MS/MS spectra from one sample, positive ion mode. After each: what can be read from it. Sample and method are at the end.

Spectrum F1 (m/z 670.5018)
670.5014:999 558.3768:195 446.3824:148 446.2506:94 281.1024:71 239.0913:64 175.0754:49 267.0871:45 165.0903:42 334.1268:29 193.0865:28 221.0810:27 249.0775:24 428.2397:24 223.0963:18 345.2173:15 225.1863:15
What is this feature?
Tentative formulas, best first: C34H73NO9P+, score 0.38. RT = 11.0 min

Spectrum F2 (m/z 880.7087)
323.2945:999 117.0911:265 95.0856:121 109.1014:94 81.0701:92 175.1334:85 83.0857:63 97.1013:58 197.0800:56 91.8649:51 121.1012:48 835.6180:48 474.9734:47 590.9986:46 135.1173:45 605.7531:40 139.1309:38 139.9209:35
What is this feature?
Small ions: 117.0911 C6H13O2+, 109.1014 C8H13+, 97.1013 C7H13+, 95.0856 C7H11+, 83.0857 C6H11+, 81.0701 C6H9+. RT = 11.1 min

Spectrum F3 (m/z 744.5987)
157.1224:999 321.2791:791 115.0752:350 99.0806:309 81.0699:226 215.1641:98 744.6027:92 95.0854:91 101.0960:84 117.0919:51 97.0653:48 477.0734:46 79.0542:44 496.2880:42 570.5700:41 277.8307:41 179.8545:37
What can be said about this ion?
Tentative formulas, best first: C42H82NO9+, score 0.84. If right, neutral C42H81NO9, [M+H]+. If C42H82NO9+: fragments: 321.2791 C21H37O2+, 215.1641 C12H23O3+, 157.1224 C9H17O2+, 117.0919 C6H13O2+, 115.0752 C6H11O2+, 101.0960 C6H13O+, 99.0806 C6H11O+, 97.0653 C6H9O+, 95.0854 C7H11+, 81.0699 C6H9+, 79.0542 C6H7+. RT = 10.9 min

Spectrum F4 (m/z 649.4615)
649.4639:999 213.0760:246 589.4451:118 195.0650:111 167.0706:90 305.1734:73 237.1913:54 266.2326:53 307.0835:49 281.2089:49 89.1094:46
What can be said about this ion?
C36H66NaO8+; most likely C36H66O8 as [M+Na]+. No structure assigned. A better scan would help confirm this. (p = 0.71). RT = 10.7 min.
Peak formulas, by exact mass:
167.0706 = C9H11O3+
195.0650 = C10H11O4+
213.0760 = C10H13O5+
281.2089 = C15H30NaO3+
649.4639 = C36H66NaO8+ precursor

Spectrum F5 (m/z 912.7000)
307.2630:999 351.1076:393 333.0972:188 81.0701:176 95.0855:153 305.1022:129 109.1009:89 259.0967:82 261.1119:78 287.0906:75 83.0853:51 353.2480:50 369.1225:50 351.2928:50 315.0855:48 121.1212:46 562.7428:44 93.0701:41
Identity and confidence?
Small ions: 109.1009 C8H13+, 95.0855 C7H11+, 83.0853 C6H11+, 81.0701 C6H9+. RT = 11.7 min

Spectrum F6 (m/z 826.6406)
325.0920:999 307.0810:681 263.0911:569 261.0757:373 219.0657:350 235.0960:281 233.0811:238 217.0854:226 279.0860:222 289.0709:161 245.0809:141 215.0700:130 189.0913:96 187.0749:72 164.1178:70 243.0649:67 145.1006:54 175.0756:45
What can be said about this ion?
Small ions: 164.1178 C9H14N3+, 145.1006 C11H13+. RT = 11.8 min

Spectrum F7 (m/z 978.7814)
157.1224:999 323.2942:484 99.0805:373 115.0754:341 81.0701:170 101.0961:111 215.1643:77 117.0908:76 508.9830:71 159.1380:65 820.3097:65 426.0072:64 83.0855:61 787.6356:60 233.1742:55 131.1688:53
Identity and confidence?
Small ions: 83.0855 C6H11+, 81.0701 C6H9+. RT = 13.0 min

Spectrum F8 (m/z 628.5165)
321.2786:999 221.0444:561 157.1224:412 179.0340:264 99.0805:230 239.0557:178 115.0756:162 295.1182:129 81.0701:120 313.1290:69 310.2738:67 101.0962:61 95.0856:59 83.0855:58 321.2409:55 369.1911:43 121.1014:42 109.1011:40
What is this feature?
Small ions: 157.1224 C9H17O2+, 115.0756 C6H11O2+, 95.0856 C7H11+, 83.0855 C6H11+, 81.0701 C6H9+. RT = 10.5 min

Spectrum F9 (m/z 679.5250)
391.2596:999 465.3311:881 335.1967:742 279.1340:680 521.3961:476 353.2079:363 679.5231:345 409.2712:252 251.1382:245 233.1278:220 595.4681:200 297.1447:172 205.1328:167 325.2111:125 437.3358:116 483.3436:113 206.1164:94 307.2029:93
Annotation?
Tentative formulas, best first: C39H71N2O7+, score 0.23. RT = 10.4 min

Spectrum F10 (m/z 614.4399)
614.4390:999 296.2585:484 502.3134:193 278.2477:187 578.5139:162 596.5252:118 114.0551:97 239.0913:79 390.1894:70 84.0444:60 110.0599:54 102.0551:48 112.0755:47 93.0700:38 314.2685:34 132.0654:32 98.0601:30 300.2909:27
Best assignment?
Small ions: 132.0654 C5H10NO3+, 114.0551 C5H8NO2+, 102.0551 C4H8NO2+, 93.0700 C7H9+, 84.0444 C4H6NO+. Tentative formulas, best first: C37H60NO6+, score 0.16. RT = 10.1 min

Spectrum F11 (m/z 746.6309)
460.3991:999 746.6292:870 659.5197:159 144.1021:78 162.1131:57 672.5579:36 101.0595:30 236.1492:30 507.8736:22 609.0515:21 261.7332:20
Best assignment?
Tentative formulas, best first: C46H84NO6+, score 0.72. If C46H84NO6+: peaks explained: 460.3991 C26H54NO5+, 162.1131 C7H16NO3+. RT = 10.3 min

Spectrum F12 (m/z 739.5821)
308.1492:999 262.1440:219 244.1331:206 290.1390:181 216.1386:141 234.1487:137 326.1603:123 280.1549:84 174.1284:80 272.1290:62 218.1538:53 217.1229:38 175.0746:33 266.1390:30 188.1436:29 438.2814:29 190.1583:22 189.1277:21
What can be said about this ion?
Small ions: 174.1284 C12H16N+. Tentative formulas, best first: C42H79N2O8+, score 0.27. RT = 10.8 min

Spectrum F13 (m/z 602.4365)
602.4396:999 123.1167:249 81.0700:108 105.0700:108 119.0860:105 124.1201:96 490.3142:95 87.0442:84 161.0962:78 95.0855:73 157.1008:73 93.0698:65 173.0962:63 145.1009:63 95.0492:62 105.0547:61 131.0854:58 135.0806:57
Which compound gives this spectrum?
Small ions: 157.1008 C12H13+, 145.1009 C11H13+, 135.0806 C9H11O+, 131.0854 C10H11+, 123.1167 C9H15+, 119.0860 C9H11+, 105.0700 C8H9+, 105.0547 C4H9O3+, 95.0855 C7H11+, 93.0698 C7H9+, 87.0442 C4H7O2+, 81.0700 C6H9+. Tentative formulas, best first: C31H60N3O8+, score 0.12. RT = 10.0 min

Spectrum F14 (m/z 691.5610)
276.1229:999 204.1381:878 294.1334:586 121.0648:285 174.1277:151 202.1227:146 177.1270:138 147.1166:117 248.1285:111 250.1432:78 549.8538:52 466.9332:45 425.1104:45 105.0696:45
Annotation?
Small ions: 174.1277 C12H16N+, 147.1166 C11H15+. Tentative formulas, best first: C41H75N2O6+, score 0.19. RT = 11.0 min

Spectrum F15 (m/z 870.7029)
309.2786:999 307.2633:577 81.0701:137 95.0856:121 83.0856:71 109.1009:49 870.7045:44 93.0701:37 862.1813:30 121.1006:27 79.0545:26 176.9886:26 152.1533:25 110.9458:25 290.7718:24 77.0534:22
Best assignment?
Small ions: 95.0856 C7H11+, 83.0856 C6H11+, 81.0701 C6H9+. RT = 12.6 min

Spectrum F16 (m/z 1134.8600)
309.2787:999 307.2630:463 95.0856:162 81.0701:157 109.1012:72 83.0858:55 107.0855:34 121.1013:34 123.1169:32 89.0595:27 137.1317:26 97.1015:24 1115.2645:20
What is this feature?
Small ions: 109.1012 C8H13+, 95.0856 C7H11+, 83.0858 C6H11+, 81.0701 C6H9+. RT = 12.1 min

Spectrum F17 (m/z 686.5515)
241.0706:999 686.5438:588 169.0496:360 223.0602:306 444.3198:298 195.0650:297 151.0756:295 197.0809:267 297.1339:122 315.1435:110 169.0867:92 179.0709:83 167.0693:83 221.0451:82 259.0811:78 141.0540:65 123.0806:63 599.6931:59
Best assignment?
Small ions: 169.0867 C9H13O3+, 123.0806 C8H11O+. RT = 11.4 min

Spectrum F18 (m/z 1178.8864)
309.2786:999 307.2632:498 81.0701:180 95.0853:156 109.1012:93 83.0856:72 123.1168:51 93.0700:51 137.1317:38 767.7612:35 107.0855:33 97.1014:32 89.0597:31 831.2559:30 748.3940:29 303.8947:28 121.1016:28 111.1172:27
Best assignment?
Small ions: 123.1168 C9H15+, 109.1012 C8H13+, 95.0853 C7H11+, 93.0700 C7H9+, 83.0856 C6H11+, 81.0701 C6H9+. RT = 12.1 min

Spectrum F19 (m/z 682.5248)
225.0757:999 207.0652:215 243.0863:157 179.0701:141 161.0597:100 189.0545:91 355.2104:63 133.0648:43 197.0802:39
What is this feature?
Ion formula probably C37H73NNaO8+. Another ion of the same compound would help confirm this. (p = 0.55). RT = 10.8 min.
Peak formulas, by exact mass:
133.0648 = C9H9O+
161.0597 = C10H9O2+
179.0701 = C10H11O3+
189.0545 = C11H9O3+
207.0652 = C11H11O4+
225.0757 = C11H13O5+
243.0863 = C11H15O6+

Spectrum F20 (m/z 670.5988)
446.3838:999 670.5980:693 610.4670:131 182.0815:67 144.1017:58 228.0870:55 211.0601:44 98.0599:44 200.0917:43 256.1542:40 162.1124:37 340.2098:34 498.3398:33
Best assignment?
Ion formula probably C40H80NO6+. (p = 0.89). RT = 9.9 min.
Peak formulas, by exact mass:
98.0599 = C5H8NO+
144.1017 = C7H14NO2+
182.0815 = C9H12NO3+
200.0917 = C9H14NO4+
256.1542 = C13H22NO4+
446.3838 = C25H52NO5+
670.5980 = C40H80NO6+ precursor

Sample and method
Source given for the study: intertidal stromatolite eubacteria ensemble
MS platform: Q Exactive
Preparation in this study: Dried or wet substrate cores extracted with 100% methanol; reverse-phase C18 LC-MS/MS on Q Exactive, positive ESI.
Time: day 2
Core depth: 0-1cm
Method: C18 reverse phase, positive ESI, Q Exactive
Setting: Middle of pool
Material: stromatolite substrate core
Extract: methanol (100%)
Data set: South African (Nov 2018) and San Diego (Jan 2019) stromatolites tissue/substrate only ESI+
